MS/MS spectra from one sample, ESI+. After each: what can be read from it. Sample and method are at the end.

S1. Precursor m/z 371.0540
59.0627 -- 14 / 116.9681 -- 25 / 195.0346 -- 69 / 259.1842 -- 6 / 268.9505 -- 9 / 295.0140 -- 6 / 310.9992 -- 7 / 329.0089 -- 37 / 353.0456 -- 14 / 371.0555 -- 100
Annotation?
Reads as metal adduct ion. (p = 0.78). Retention 5.6 min.

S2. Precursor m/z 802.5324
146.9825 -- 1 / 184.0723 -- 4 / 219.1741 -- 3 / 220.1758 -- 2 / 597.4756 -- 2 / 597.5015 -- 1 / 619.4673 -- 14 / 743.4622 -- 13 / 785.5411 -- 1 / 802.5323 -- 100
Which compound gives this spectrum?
Likely the lipid PC 36:5 (C44H78NO8P, [M+Na]+). (p = 0.83). Retention 5.6 min.
Peaks:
- 802.5323 C44H78NNaO8P+ (precursor)
- 743.4622 C41H69NaO8P+ (C3H9N lost)
- 219.1741 C15H23O+
- 146.9825 C2H5NaO4P+

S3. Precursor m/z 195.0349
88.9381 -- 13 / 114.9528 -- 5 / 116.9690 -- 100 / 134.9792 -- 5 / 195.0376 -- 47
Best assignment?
Reads as inorganic or metal-containing ion. (p = 0.80). Retention 5.7 min.

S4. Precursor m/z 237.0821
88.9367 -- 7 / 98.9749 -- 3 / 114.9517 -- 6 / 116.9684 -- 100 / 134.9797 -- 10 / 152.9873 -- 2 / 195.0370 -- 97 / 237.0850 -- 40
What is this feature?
Reads as calcium adduct ion (CaC8H21O3S+). (p = 0.93). Retention 5.7 min.

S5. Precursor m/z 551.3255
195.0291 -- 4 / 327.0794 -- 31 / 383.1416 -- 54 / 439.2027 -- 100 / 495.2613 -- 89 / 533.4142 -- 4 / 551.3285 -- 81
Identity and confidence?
[M+H]+ of C34H47O4P; best candidate, uncertain: bis(2,4-ditert-butylphenyl) phenyl phosphate, CC(C)(C)c1ccc(OP(=O)(Oc2ccccc2)Oc2ccc(C(C)(C)C)cc2C(C)(C)C)c(C(C)(C)C)c1. (p = 0.55). Retention 5.7 min.
Peaks:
- 551.3285 C34H48O4P+ (precursor)
- 439.2027 C26H32O4P+ (C8H16 lost)
- 383.1416 C22H24O4P+ (C12H24 lost)
- 327.0794 C18H16O4P+
Possible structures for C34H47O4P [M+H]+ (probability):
- 55% bis(2,4-ditert-butylphenyl) phenyl phosphate, CC(C)(C)c1ccc(OP(=O)(Oc2ccccc2)Oc2ccc(C(C)(C)C)cc2C(C)(C)C)c(C(C)(C)C)c1
- 45% other

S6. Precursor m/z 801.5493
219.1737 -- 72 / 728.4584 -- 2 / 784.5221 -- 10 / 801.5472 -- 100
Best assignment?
[M+NH4]+ of C48H69N3O6; best candidate, uncertain: Irganox 3114, CC(C)(C)c1cc(Cn2c(=O)n(Cc3cc(C(C)(C)C)c(O)c(C(C)(C)C)c3)c(=O)n(Cc3cc(C(C)(C)C)c(O)c(C(C)(C)C)c3)c2=O)cc(C(C)(C)C)c1O. (p = 0.64). Retention 5.9 min.
Peaks:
- 801.5472 C48H73N4O6+ (precursor)
- 784.5221 C48H70N3O6+ (NH3 lost)
- 219.1737 C15H23O+
Possible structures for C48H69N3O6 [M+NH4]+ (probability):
- 64% Irganox 3114, CC(C)(C)c1cc(Cn2c(=O)n(Cc3cc(C(C)(C)C)c(O)c(C(C)(C)C)c3)c(=O)n(Cc3cc(C(C)(C)C)c(O)c(C(C)(C)C)c3)c2=O)cc(C(C)(C)C)c1O
- 36% other

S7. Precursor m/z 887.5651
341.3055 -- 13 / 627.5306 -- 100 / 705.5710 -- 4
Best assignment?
Tentative composition C47H84O13P+. This ion alone may not settle the call. (p = 0.53). Retention 5.9 min.
Peaks:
- 341.3055 C21H41O3+

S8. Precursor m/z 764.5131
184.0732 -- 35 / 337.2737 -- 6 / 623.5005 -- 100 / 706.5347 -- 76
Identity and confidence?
The ion is C43H75NO8P+. Retention 6.1 min.

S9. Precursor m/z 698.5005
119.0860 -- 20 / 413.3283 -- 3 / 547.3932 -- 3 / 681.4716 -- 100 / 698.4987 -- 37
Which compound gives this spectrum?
Tentative composition C42H68NO7+. (p = 0.58). Retention 6.2 min.
Peaks:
- 698.4987 C42H68NO7+ (precursor)
- 681.4716 C42H65O7+ (NH3 lost)
- 119.0860 C9H11+
Possible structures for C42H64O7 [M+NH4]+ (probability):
- 14% CCCCCCCCCCCCCCCCCC(=O)OCC(O)C1OC(c2ccc(C)c(C)c2)OC2COC(c3ccc(C)c(C)c3)OC21
- 86% other

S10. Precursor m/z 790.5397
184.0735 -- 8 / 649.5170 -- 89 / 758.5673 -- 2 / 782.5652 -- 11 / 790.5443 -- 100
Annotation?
Tentative composition C45H77NO8P+. Retention 6.4 min.

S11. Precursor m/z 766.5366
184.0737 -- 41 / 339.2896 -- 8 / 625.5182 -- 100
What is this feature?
The ion is C43H77NO8P+. Retention 6.6 min.

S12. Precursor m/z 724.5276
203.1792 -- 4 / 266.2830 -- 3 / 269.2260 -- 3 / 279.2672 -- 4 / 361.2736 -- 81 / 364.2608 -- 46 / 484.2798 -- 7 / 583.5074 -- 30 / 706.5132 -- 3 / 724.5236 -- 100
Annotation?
Tentatively the lipid PE O-36:5 (C41H74NO7P, [M+H]+). (p = 0.59). Retention 6.7 min.
Peaks:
- 724.5236 C41H75NO7P+ (precursor)
- 583.5074 C39H67O3+ (C2H8NO4P lost)
- 484.2798 C25H43NO6P+
- 364.2608 C18H39NO4P+
- 361.2736 C23H37O3+
- 279.2672 C19H35O+
- 266.2830 C18H36N+
- 203.1792 C15H23+

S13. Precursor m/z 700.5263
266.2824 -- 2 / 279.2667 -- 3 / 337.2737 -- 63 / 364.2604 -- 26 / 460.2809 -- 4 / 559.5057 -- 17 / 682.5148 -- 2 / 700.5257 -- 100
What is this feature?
Tentatively the lipid PE O-34:3 (C39H74NO7P, [M+H]+). (p = 0.58). Retention 6.9 min.
Peaks:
- 700.5257 C39H75NO7P+ (precursor)
- 559.5057 C37H67O3+ (C2H8NO4P lost)
- 460.2809 C23H43NO6P+
- 364.2604 C18H39NO4P+
- 337.2737 C21H37O3+
- 279.2667 C19H35O+

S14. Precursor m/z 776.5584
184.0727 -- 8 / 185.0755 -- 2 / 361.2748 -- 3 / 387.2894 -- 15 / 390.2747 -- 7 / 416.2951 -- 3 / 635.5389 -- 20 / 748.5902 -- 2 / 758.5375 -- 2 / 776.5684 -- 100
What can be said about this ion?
The ion is C45H79NO7P+. Likely class: Glycerophospholipids. (p = 0.99). Retention 6.9 min.
Peaks:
- 776.5684 C45H79NO7P+ (precursor)
- 390.2747 C20H41NO4P+
- 387.2894 C25H39O3+
- 361.2748 C23H37O3+
- 184.0727 C5H15NO4P+

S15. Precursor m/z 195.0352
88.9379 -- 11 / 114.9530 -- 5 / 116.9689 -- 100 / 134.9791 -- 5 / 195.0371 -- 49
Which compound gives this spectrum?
Reads as inorganic or metal-containing ion. (p = 0.80). Retention 7.1 min.

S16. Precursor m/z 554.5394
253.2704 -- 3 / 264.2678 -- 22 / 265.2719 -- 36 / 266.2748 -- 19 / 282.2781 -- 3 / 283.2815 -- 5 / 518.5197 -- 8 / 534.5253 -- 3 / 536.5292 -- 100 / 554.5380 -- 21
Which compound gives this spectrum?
Tentative composition C35H70NO3+. What was isolated is the M+2 isotope of that ion. Retention 7.2 min.

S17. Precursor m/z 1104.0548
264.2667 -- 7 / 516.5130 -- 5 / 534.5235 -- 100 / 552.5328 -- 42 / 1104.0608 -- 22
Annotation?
Tentative composition C70H139N2O6+. Some main peaks are unassigned, so the spectrum may be mixed. Retention 7.3 min.

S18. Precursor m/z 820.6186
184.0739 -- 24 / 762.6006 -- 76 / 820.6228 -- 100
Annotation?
Tentative composition C48H87NO7P+. A better scan would help confirm this. Retention 7.3 min.

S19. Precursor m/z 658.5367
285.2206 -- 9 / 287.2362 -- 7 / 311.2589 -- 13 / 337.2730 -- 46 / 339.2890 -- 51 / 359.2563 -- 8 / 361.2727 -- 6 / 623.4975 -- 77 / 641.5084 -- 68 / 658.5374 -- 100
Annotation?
The ion is C41H72NO5+. Retention 7.4 min.

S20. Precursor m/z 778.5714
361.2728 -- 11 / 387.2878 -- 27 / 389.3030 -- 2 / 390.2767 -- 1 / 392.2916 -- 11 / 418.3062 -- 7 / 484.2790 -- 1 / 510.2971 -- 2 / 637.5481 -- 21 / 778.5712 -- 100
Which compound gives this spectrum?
Tentatively the lipid PE O-40:6 (C45H80NO7P, [M+H]+). (p = 0.55). Retention 7.4 min.
Peaks:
- 778.5712 C45H81NO7P+ (precursor)
- 510.2971 C27H45NO6P+
- 418.3062 C22H45NO4P+
- 392.2916 C20H43NO4P+
- 390.2767 C20H41NO4P+
- 389.3030 C25H41O3+
- 387.2878 C25H39O3+
- 361.2728 C23H37O3+

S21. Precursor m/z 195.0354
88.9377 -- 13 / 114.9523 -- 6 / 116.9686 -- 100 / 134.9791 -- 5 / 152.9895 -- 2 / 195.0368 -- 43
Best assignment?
Reads as inorganic or metal-containing ion. (p = 0.80). Retention 7.6 min.

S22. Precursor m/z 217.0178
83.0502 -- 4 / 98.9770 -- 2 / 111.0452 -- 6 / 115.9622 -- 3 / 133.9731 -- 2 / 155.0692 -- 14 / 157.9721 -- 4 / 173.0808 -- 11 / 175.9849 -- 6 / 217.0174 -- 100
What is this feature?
Small ions: 111.0452 C6H7O2+, 83.0502 C5H7O+. Retention 7.6 min.

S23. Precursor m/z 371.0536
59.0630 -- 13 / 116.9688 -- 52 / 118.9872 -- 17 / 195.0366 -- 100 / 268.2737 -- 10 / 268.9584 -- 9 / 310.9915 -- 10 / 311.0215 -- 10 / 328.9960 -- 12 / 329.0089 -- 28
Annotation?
Reads as metal adduct ion. (p = 0.78). Retention 7.7 min.

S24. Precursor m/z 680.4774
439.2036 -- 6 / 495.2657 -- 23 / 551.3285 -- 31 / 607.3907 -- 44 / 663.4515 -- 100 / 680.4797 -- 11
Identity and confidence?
[M+NH4]+ of C42H63O4P; probably Tris(2,4-di-tert-butylphenyl)phosphate, CC(C)(C)c1ccc(OP(=O)(Oc2ccc(C(C)(C)C)cc2C(C)(C)C)Oc2ccc(C(C)(C)C)cc2C(C)(C)C)c(C(C)(C)C)c1 or a near isomer. (p = 0.78). Retention 7.7 min.
Peaks:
- 680.4797 C42H67NO4P+ (precursor)
- 663.4515 C42H64O4P+ (NH3 lost)
- 607.3907 C38H56O4P+ (C4H11N lost)
- 551.3285 C34H48O4P+ (C8H19N lost)
- 495.2657 C30H40O4P+ (C12H27N lost)
- 439.2036 C26H32O4P+
Possible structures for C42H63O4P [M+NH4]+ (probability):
- 36% Tris(2,4-di-tert-butylphenyl)phosphate, CC(C)(C)c1ccc(OP(=O)(Oc2ccc(C(C)(C)C)cc2C(C)(C)C)Oc2ccc(C(C)(C)C)cc2C(C)(C)C)c(C(C)(C)C)c1
- 4% tris(3,5-ditert-butylphenyl) phosphate, CC(C)(C)c1cc(OP(=O)(Oc2cc(C(C)(C)C)cc(C(C)(C)C)c2)Oc2cc(C(C)(C)C)cc(C(C)(C)C)c2)cc(C(C)(C)C)c1
- 60% other

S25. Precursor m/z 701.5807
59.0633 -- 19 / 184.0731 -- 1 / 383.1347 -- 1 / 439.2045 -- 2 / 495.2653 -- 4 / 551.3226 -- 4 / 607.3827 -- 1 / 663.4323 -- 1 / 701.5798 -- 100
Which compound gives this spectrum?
The ion is C43H77N2O5+. This ion alone may not settle the call. Retention 7.7 min.

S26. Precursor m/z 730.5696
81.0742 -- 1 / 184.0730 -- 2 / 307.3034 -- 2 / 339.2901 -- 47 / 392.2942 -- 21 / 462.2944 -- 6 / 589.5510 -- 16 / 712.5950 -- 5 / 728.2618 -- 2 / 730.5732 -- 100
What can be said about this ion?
Tentatively the lipid PE O-36:2 (C41H80NO7P, [M+H]+). (p = 0.54). Retention 7.8 min.
Peaks:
- 730.5732 C41H81NO7P+ (precursor)
- 339.2901 C21H39O3+

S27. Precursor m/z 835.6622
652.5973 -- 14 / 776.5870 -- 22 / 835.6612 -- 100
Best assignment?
Tentative composition C47H93N2NaO6P+. A better scan would help confirm this. Retention 7.8 min.

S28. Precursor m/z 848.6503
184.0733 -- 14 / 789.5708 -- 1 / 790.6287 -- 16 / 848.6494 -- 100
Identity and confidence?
Tentative composition C50H91NO7P+. (p = 0.65). Retention 7.9 min.
Peaks:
- 848.6494 C50H91NO7P+ (precursor)
- 790.6287 C48H87O6P+•
- 184.0733 C5H15NO4P+

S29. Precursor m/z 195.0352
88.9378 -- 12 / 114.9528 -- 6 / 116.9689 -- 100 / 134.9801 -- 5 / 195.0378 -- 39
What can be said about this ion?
Reads as inorganic or metal-containing ion. (p = 0.80). Retention 8.0 min.

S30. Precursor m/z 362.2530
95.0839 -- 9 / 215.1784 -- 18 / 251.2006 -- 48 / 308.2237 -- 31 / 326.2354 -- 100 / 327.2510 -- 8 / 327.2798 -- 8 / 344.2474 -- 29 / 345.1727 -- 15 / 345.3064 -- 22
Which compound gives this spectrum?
Tentative composition C18H36NO6+. A better scan would help confirm this. Retention 8.1 min.

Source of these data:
Source: Homo sapiens
Treatment: before aromatase inhibitor therapy
Method: positive mode
Time: baseline
Clinical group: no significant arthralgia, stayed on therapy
Material: serum
Title: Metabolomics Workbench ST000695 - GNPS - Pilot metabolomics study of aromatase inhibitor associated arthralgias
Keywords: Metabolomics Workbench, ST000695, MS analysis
